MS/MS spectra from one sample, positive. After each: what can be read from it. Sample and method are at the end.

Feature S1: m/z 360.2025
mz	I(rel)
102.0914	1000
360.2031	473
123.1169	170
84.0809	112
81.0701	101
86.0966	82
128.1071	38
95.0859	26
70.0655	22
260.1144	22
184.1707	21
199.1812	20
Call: Ion C17H30NO7+, likely [M+H]+ of C17H29NO7; structure open. Observed at 45 s.
Peak formulas, by exact mass: 81.0701 C6H9+; 84.0809 C5H10N+; 86.0966 C5H12N+; 102.0914 C5H12NO+; 123.1169 C9H15+; 360.2031 precursor
Structure candidates for C17H29NO7 [M+H]+, most likely first: CC1(C)CC(OC(=O)CC(CC(=O)O)C(=O)O)CC(C)(C)N1CCO (in silico) 13%; none of these 87%

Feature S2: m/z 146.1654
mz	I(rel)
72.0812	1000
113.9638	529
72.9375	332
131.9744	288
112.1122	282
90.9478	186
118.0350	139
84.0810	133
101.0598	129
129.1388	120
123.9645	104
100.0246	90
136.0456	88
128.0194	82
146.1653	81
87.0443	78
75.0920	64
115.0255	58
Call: Tentatively spermidine, NCCCCNCCCN (C7H19N3, [M+H]+). Observed at 37 s.

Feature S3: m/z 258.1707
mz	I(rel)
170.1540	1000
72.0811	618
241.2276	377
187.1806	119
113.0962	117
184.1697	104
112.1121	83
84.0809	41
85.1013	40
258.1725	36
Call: Ion C13H24NO4+, likely [M+H]+ of C13H23NO4; structure open. A better scan would help confirm this. Observed at 46 s.
Peak formulas, by exact mass: 72.0811 C4H10N+; 84.0809 C5H10N+; 85.1013 C6H13+; 112.1121 C7H14N+; 113.0962 C7H13O+; 170.1540 C10H20NO+ (loss of C3H4O3); 184.1697 C11H22NO+ (loss of C2H2O3); 258.1725 precursor
Structure candidates for C13H23NO4 [M+H]+, most likely first: 4-oxo-4-(2,2,6,6-tetramethylpiperidin-4-yl)oxybutanoic acid, CC1(C)CC(OC(=O)CCC(=O)O)CC(C)(C)N1 35%; none of these 65%

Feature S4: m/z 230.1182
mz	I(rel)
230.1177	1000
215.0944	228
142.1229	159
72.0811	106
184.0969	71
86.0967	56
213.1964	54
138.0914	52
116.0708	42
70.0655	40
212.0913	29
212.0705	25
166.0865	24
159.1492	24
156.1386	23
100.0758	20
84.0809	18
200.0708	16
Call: Best ion formula, uncertain: C14H16NO2+. This spectrum alone may not be enough to confirm it. Observed at 45 s.
Peak formulas, by exact mass: 70.0655 C4H8N+; 72.0811 C4H10N+; 84.0809 C5H10N+; 100.0758 C5H10NO+; 116.0708 C5H10NO2+; 138.0914 C8H12NO+ (loss of C6H4O); 166.0865 C9H12NO2+ (loss of C5H4); 200.0708 C12H10NO2+ (loss of C2H6); 215.0944 C13H13NO2+•; 230.1177 precursor
Structure candidates for C14H15NO2 [M+H]+, most likely first: 5-methoxy-2,3,4,10-tetrahydro-1H-acridin-9-one, COc1cccc2c(=O)c3c([nH]c12)CCCC3 8%; 6-methoxy-2,4-dimethyl-2,3-dihydrofuro[3,2-c]quinoline, COc1cccc2c3c(c(C)nc12)CC(C)O3 4%; none of these 88%

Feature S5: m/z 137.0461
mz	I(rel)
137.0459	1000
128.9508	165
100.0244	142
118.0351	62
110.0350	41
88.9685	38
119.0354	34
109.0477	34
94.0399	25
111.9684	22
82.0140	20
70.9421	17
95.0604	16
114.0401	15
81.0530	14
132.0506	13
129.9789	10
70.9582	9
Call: Best ion formula, uncertain: C5H5N4O+. Observed at 37 s.

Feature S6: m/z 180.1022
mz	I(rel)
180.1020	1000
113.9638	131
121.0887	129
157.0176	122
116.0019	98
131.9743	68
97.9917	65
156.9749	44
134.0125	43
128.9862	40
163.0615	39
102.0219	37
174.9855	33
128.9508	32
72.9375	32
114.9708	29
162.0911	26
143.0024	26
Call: Best ion formula, uncertain: C10H14NO2+. Observed at 35 s.

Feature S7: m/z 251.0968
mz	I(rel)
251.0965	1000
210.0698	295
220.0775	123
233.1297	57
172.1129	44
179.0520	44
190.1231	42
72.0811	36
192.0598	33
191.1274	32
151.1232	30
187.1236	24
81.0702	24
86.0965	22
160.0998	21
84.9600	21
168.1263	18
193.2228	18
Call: Fragments with one fitting formula: 151.1232 C9H15N2+, 81.0702 C6H9+, 72.0811 C4H10N+. Formula candidates: C11H15N4OS+ (54% of fragment height). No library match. Observed at 50 s.

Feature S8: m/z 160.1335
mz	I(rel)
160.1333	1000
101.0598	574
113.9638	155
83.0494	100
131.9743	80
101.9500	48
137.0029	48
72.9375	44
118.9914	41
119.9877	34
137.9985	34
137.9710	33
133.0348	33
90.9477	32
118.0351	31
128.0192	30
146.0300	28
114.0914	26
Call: Best ion formula, uncertain: C8H18NO2+. Observed at 33 s.
Peak formulas, by exact mass: 83.0494 C5H7O+ (loss of C3H11NO); 101.0598 C5H9O2+ (loss of C3H9N); 114.0914 C6H12NO+ (loss of C2H6O); 160.1333 precursor
Structure candidates for C8H18NO2 [M]+, most likely first: (2-hydroxy-4-oxopentyl)-trimethylazanium, CC(=O)CC(O)C[N+](C)(C)C 41%; none of these 59%

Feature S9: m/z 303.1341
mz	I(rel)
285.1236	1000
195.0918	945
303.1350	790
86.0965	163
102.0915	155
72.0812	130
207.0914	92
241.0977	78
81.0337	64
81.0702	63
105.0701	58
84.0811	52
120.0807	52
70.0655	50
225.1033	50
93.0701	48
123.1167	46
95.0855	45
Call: Tentatively Aspergillspin B, OCC(O)C(O)CC(O)c1nccc2c1[nH]c1ccccc12 (C16H18N2O4, [M+H]+). Observed at 48 s.
Peak formulas, by exact mass: 70.0655 C4H8N+; 72.0812 C4H10N+; 81.0337 C5H5O+; 81.0702 C6H9+; 84.0811 C5H10N+; 86.0965 C5H12N+; 93.0701 C7H9+; 95.0855 C7H11+; 102.0915 C5H12NO+; 105.0701 C8H9+; 120.0807 C8H10N+; 123.1167 C9H15+; 195.0918 C13H11N2+; 207.0914 C14H11N2+ (loss of C2H8O4); 225.1033 C14H13N2O+ (loss of C2H6O3); 241.0977 C14H13N2O2+ (loss of C2H6O2); 285.1236 C16H17N2O3+ (loss of H2O); 303.1350 precursor
Structure candidates for C16H18N2O4 [M+H]+, most likely first: Aspergillspin B, OCC(O)C(O)CC(O)c1nccc2c1[nH]c1ccccc12 65%; none of these 35%

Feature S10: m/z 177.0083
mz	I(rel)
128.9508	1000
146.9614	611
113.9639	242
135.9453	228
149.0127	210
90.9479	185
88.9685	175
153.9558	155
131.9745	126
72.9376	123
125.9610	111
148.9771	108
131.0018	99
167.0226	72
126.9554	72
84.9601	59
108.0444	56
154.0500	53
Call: Reads as inorganic or metal-containing ion. Observed at 39 s.

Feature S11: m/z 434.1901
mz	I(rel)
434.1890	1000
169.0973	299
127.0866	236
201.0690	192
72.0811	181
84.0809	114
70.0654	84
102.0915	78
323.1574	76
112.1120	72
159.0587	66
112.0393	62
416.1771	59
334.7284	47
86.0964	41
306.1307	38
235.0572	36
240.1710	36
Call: Ion C17H32N5O4S2+, likely [M+H]+ of C17H31N5O4S2; structure open. Observed at 42 s.
Peak formulas, by exact mass: 70.0654 C4H8N+; 72.0811 C4H10N+; 84.0809 C5H10N+; 86.0964 C5H12N+; 102.0915 C5H12NO+; 112.0393 C5H6NO2+; 112.1120 C7H14N+; 127.0866 C6H11N2O+; 159.0587 C6H11N2OS+; 169.0973 C8H13N2O2+; 240.1710 C12H22N3O2+; 306.1307 C12H24N3O2S2+; 323.1574 C12H27N4O2S2+; 434.1890 precursor

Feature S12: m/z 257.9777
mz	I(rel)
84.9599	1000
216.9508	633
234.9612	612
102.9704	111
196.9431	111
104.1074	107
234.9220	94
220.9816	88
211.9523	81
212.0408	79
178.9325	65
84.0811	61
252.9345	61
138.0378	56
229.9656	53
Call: Reads as inorganic or metal-containing ion. Observed at 36 s.

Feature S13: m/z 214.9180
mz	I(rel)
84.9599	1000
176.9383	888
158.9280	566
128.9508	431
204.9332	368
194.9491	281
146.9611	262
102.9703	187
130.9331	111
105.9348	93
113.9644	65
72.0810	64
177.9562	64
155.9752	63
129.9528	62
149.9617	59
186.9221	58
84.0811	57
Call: Reads as inorganic or metal-containing ion. Observed at 36 s.

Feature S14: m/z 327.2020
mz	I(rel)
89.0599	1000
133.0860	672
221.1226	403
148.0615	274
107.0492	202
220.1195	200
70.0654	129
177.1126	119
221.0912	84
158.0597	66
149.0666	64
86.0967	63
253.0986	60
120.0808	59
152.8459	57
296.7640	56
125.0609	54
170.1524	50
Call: Fragments with one fitting formula: 148.0615 C6H6N5+, 133.0860 C6H13O3+, 120.0808 C8H10N+, 107.0492 C7H7O+, 89.0599 C4H9O2+, 86.0967 C5H12N+, 70.0654 C4H8N+. Often a marker: 133.0860 (polyethylene glycol unit), 89.0599 (polyethylene glycol unit); isomers are possible. Formula: undetermined. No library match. Observed at 50 s.

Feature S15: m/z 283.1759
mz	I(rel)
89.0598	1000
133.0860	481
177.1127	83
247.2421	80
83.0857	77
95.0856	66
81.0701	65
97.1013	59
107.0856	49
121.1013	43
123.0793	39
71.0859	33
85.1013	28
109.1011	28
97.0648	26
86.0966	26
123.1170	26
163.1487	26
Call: Likely Hexaethylene glycol, OCCOCCOCCOCCOCCOCCO (C12H26O7, [M+H]+). Observed at 47 s.
Peak formulas, by exact mass: 81.0701 C6H9+; 83.0857 C6H11+; 89.0598 C4H9O2+ (*CCOCCO); 95.0856 C7H11+; 97.1013 C7H13+; 107.0856 C8H11+; 133.0860 C6H13O3+ (*CCOCCOCCO); 177.1127 C8H17O4+ (*CCOCCOCCOCCO)
Structure candidates for C12H26O7 [M+H]+, most likely first: Hexaethylene glycol, OCCOCCOCCOCCOCCOCCO 87%; none of these 13%

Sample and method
Listed for the study as a whole: Homo sapiens, Solanum lycopersicum
Instrument: Q Exactive
Extract: 70/30 methanol/water, SPE
Material: mixture of extracts
Group: mixture percent fecal 1_fecal 2_tomato_serum: 50_50_0_0
Method: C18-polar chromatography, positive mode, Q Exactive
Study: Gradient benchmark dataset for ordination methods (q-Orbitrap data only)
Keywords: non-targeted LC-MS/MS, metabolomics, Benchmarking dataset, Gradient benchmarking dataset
